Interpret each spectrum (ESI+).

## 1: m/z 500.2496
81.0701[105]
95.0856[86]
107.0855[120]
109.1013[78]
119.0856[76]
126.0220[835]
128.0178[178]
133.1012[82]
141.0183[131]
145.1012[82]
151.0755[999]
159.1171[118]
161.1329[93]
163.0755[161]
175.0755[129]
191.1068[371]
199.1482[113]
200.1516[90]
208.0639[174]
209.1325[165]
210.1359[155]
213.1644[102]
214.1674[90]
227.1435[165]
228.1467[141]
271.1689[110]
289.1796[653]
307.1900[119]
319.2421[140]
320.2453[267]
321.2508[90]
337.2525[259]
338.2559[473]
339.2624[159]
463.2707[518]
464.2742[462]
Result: Best ion formula, uncertain: C24H38NO10+. It comes off at 256 s.

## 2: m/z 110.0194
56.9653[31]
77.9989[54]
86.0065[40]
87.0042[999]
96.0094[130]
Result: Reads as magnesium adduct ion (MgC2H7O2Na+). It comes off at 258 s.

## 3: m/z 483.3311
81.0700[120] "C6H9+"
93.0700[103] "C7H9+"
95.0856[145] "C7H11+"
101.0597[173] "C5H9O2+"
105.0699[101] "C8H9+"
107.0857[157] "C8H11+"
109.1014[91] "C8H13+"
119.0856[88] "C9H11+"
121.1013[162] "C9H13+"
126.0220[999]
128.0180[95]
133.1013[118] "C10H13+"
135.1169[169] "C10H15+"
145.1014[129] "C11H13+"
147.1170[171] "C11H15+"
149.1328[110] "C11H17+"
159.1171[136] "C12H15+"
161.1327[146] "C12H17+"
173.1328[109] "C13H17+"
175.1482[109] "C13H19+"
201.1639[234] "C15H21+"
208.0639[203]
213.1632[98] "C16H21+"
215.1798[179] "C16H23+"
253.1953[327] "C19H25+"
255.2107[299] "C19H27+"
271.2062[165]
283.2412[129]
321.2566[160] "C24H33+"
322.2612[97]
339.2683[302] "C24H35O+"
340.2725[113]
411.2893[367] "C27H39O3+ loss of H8O4"
429.2995[144] "C27H41O4+ loss of 3 H2O"
464.2833[647]
465.2856[441]
Result: Ion C27H47O7+, likely [M+H]+ of C27H46O7; structure open. Class: Steroids and steroid derivatives. A better scan would help confirm this. It comes off at 258 s.

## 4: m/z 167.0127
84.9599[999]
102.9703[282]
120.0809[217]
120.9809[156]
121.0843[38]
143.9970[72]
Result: Reads as calcium adduct ion (CaC5H7N2O2+). It comes off at 261 s.

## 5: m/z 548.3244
81.0701[95] "C6H9+"
107.0855[85] "C8H11+"
109.1013[182] "C8H13+"
119.0858[36]
121.1011[47] "C9H13+"
126.0220[459] "C2H8NO3S+"
145.1010[160] "C11H13+"
147.1172[37]
159.1163[148] "C12H15+"
171.1176[50] "C13H15+"
199.1481[42] "C15H19+"
213.1638[108] "C16H21+"
222.0802[97] "C8H16NO4S+"
227.1801[83] "C17H23+"
241.1593[46] "C17H21O+"
253.1951[89] "C19H25+"
269.1901[99] "C19H25O+"
271.2059[87] "C19H27O+"
337.2522[100] "C24H33O+"
351.2696[208] "C25H35O+"
352.2726[46]
361.2889[36]
379.3004[406]
380.3032[44]
397.3104[999]
398.3142[132]
415.3211[624]
416.3233[42]
433.3322[34]
462.2698[34]
468.3686[355] "C27H50NO5+ loss of SO3"
469.3723[47]
476.2838[559] "C27H42NO4S+ loss of H8O4"
477.2863[340] "C24H45O7S+ loss of C3H5NO"
494.2932[91] "C27H44NO5S+ loss of 3 H2O"
495.2938[43]
Result: Ion C27H50NO8S+, likely [M+H]+ of C27H49NO8S; structure open. Class: Steroids and steroid derivatives. It comes off at 263 s.

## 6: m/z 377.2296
315.1931[12] "C18H28NaO3+ loss of C2H6O2"
341.2091[12]
359.2198[141] "C20H32NaO4+ loss of H2O"
360.2236[18]
377.2303[999] "C20H34NaO5+ (precursor)"
Result: Tentatively dinoprost, CCCCCC(O)C=CC1C(O)CC(O)C1CC=CCCCC(=O)O (C20H34O5, [M+Na]+). Class: Fatty Acyls. It comes off at 263 s.
Structure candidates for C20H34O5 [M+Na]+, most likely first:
- dinoprost, CCCCCC(O)C=CC1C(O)CC(O)C1CC=CCCCC(=O)O: 0.68
- 5-F2c-IsoP, CCCCCC=CCC1C(O)CC(O)C1C=CC(O)CCCC(=O)O: 0.05
- CCCCCC1C(=O)CC(O)C1C=CC(O)CCCCCCC(=O)O: 0.04
- CCC(O)C=CC1C(O)CC(O)C1CC=CCCCCCCC(=O)O: 0.04
- other: 0.19

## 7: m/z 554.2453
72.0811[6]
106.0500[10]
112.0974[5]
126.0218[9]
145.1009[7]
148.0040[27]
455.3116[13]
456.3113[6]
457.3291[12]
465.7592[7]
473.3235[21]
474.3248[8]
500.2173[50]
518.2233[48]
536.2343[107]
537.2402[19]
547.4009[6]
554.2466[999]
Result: Neutral losses: H2O to 536.2343, 2 H2O to 518.2233. Fragments with one fitting formula: 145.1009 C11H13+, 106.0500 C3H8NO3+, 72.0811 C4H10N+. Tentative formulas, best first: C30H34F2N3O5+ (score 0.17, explains 59%). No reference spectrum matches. It comes off at 264 s.

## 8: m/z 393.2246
145.1020[6] "C11H13+"
149.0235[33] "C8H5O3+"
150.0265[11]
228.2853[6]
255.2113[6] "C19H27+"
265.1400[18] "C13H22NaO4+"
303.1938[11] "C17H28NaO3+ loss of C3H6O3"
331.1882[20] "C18H28NaO4+ loss of C2H6O2"
357.2040[61]
375.2151[127] "C20H32NaO5+ loss of H2O"
376.2179[11]
393.2253[999] "C20H34NaO6+ (precursor)"
Result: Tentatively 6-keto-PGF1a, CCCCCC(O)C=CC1C(O)CC(O)C1CC(=O)CCCCC(=O)O (C20H34O6, [M+Na]+). Class: Fatty Acyls. It comes off at 264 s.
Structure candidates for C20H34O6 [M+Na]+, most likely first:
- 6-keto-PGF1a, CCCCCC(O)C=CC1C(O)CC(O)C1CC(=O)CCCCC(=O)O: 0.60
- TXB2, CCCCCC(O)C=CC1OC(O)CC(O)C1CC=CCCCC(=O)O: 0.12
- 19R-Hydroxy-PGE1, CC(O)CCCC(O)C=CC1C(O)CC(=O)C1CCCCCCC(=O)O: 0.06
- other: 0.22

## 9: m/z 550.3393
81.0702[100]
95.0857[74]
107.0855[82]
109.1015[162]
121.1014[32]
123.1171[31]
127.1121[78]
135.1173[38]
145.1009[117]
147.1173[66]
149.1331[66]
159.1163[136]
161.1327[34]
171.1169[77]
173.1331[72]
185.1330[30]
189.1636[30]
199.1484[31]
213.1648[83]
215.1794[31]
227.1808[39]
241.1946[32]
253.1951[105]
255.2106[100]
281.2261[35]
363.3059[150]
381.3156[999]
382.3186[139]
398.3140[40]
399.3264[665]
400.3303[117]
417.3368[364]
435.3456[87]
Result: Ion C27H52NO8S+, likely [M+NH4]+ of C27H48O8S; structure open. It comes off at 267 s.

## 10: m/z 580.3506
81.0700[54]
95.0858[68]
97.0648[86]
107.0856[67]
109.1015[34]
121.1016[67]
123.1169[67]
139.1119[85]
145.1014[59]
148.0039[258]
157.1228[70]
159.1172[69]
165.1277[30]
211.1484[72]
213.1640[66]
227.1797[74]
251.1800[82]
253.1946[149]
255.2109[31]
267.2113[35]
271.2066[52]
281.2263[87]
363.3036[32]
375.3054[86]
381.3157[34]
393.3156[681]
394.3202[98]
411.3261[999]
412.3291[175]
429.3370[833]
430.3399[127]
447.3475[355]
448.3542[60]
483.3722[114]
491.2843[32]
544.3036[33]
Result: Fragments with one fitting formula: 159.1172 C12H15+, 157.1228 C9H17O2+, 145.1014 C11H13+, 139.1119 C9H15O+, 123.1169 C9H15+, 121.1016 C9H13+, 107.0856 C8H11+, 97.0648 C6H9O+, 95.0858 C7H11+, 81.0700 C6H9+. Formula: undetermined. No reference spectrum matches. It comes off at 268 s.

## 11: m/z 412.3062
107.0859[34]
159.1170[57] "C12H15+"
171.1169[53] "C13H15+"
185.1320[32]
213.1284[59] "C15H17O+"
213.1635[67] "C16H21+"
253.1949[42]
279.2111[32]
281.2267[63] "C21H29+"
323.2370[104] "C23H31O+ loss of H11NO4"
341.2480[999] "C23H33O2+ loss of H9NO3"
342.2513[110]
359.2586[285] "C23H35O3+ loss of 2 H2O + NH3"
360.2623[30]
395.2944[55]
Result: Tentatively Norcholic acid, CC(CC(=O)O)C1CCC2C3C(O)CC4CC(O)CCC4(C)C3CC(O)C12C (C23H38O5, [M+NH4]+). Class: Steroids and steroid derivatives. It comes off at 275 s.
Structure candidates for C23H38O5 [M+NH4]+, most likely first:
- Norcholic acid, CC(CC(=O)O)C1CCC2C3C(O)CC4CC(O)CCC4(C)C3CC(O)C12C: 0.53
- CC(CCC(=O)O)C1CCC2C1C(O)CC1C2C(O)CC2CC(O)CCC21C: 0.08
- CC(CCC(=O)O)C1CCC2C3C(O)CC4CC(O)CCC4C3CC(O)C12C: 0.05
- Noravicholic acid, CC(CC(=O)O)C1C(O)CC2C3C(O)CC4CC(O)CCC4(C)C3CCC21C: 0.04
- CC(CCC(=O)O)C1C(O)CC2C1CCC1C2C(O)CC2CC(O)CCC21C: 0.04
- other: 0.26

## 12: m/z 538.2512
91.0438[7]
148.0042[31] "C4H3FNO4+"
159.1181[6]
192.2343[6]
226.0714[7]
385.3130[9]
386.3143[11]
502.2295[104] "C30H30F2N3O2+ loss of 2 H2O"
503.2387[13]
520.2404[194] "C30H32F2N3O3+ loss of H2O"
521.2416[29]
538.2510[999] "C30H34F2N3O4+ (precursor)"
Result: Best ion formula, uncertain: C30H34F2N3O4+. A better scan would help confirm this. It comes off at 276 s.
Structure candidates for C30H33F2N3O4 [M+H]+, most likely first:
- CC(C)(O)c1ccc(CN2CCC(c3ccc4ncc(C5CCC(=O)NC5=O)cc4c3F)C(C)(O)C2)cc1F: 0.07
- Cc1cccc(C(F)F)c1Oc1ccc(C(C)(C)O)cc1-c1cn(C)c(=O)c2[nH]c(C(=O)NC(C)(C)C)cc12: 0.04
- other: 0.89

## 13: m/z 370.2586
67.0547[165] "C5H7+"
79.0544[129] "C6H7+"
81.0701[144] "C6H9+"
93.0700[132] "C7H9+"
95.0857[165] "C7H11+"
105.0699[147] "C8H9+"
109.1013[137] "C8H13+"
117.0699[357] "C9H9+"
119.0856[132] "C9H11+"
131.0857[432] "C10H11+"
143.0859[134] "C11H11+"
145.1014[256] "C11H13+"
147.0804[125] "C10H11O+"
155.0860[127] "C12H11+"
157.1014[131] "C12H13+"
163.0755[618] "C10H11O2+"
169.1012[264] "C13H13+"
171.1169[164] "C13H15+"
173.0966[162] "C12H13O+"
173.1327[772] "C13H17+"
177.0909[146] "C11H13O2+"
183.1172[192] "C14H15+"
187.1121[203] "C13H15O+"
187.1483[367] "C14H19+"
197.1326[146] "C15H17+"
215.1080[125]
215.1433[289]
233.1537[999]
239.1795[209] "C18H23+"
253.1950[197] "C19H25+"
257.1900[228] "C18H25O+"
271.2055[265] "C19H27O+ loss of CH9NO4"
281.1896[225] "C20H25O+ loss of H11NO4"
299.2001[861] "C20H27O2+ loss of H9NO3"
317.2112[539] "C20H29O3+ loss of 2 H2O + NH3"
335.2210[127] "C20H31O4+ loss of H2O + NH3"
Result: Composition C20H36NO5+; not identified further. Class: Fatty Acyls. It comes off at 276 s.

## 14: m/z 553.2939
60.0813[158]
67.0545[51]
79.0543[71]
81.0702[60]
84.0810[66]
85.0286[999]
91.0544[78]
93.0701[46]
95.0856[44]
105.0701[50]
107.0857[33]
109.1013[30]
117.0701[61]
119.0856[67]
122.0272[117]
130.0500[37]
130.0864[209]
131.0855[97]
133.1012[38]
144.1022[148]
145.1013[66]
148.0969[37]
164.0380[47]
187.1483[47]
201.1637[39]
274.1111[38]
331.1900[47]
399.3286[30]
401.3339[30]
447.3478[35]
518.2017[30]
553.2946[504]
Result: Fragments with one fitting formula: 145.1013 C11H13+, 144.1022 C7H14NO2+, 131.0855 C10H11+, 130.0864 C6H12NO2+, 119.0856 C9H11+, 117.0701 C9H9+, 91.0544 C7H7+, 85.0286 C4H5O2+, 84.0810 C5H10N+, 81.0702 C6H9+, 79.0543 C6H7+, 67.0545 C5H7+, 60.0813 C3H10N+. Often a marker: 85.0286 (the acylcarnitine marker); isomers are possible. Tentative formulas, best first: C28H45N2O7S+ (score 0.41, explains 100%). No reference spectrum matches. It comes off at 283 s.

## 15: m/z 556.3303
81.0702[97] "C6H9+"
85.0287[72] "C4H5O2+"
95.0856[179] "C7H11+"
105.0700[70] "C8H9+"
107.0856[107] "C8H11+"
109.1012[120] "C8H13+"
119.0857[83] "C9H11+"
126.0221[140] "C2H8NO3S+"
145.1014[196] "C11H13+"
157.1014[111] "C12H13+"
159.1169[238] "C12H15+"
171.1173[76] "C13H15+"
185.1329[99] "C14H17+"
199.1481[95] "C15H19+"
211.1485[81] "C16H19+"
213.1644[81] "C16H21+"
215.1792[72] "C16H23+"
223.1491[73] "C17H19+"
225.1639[78] "C17H21+"
227.1799[97] "C17H23+"
239.1793[82] "C18H23+"
251.1794[95] "C19H23+"
253.1944[136] "C19H25+"
267.2105[466] "C20H27+"
279.2103[193] "C21H27+"
321.2575[132]
349.2892[290] "C26H37+"
359.2744[78] "C27H35+"
377.2847[539] "C27H37O+"
457.3316[151] "C29H45O4+ loss of H5NO3S"
458.3331[116]
475.3402[317] "C29H47O5+ loss of H3NO2S"
476.3439[203]
502.2992[999] "C29H44NO4S+ loss of 3 H2O"
503.3055[159]
520.3103[87] "C29H46NO5S+ loss of 2 H2O"
Result: Ion C29H50NO7S+, likely [M+H]+ of C29H49NO7S; structure open. Class: Steroids and steroid derivatives. It comes off at 283 s.

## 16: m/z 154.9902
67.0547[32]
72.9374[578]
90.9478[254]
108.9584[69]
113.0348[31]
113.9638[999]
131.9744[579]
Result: Likely inorganic or metal-containing ion. It comes off at 287 s.
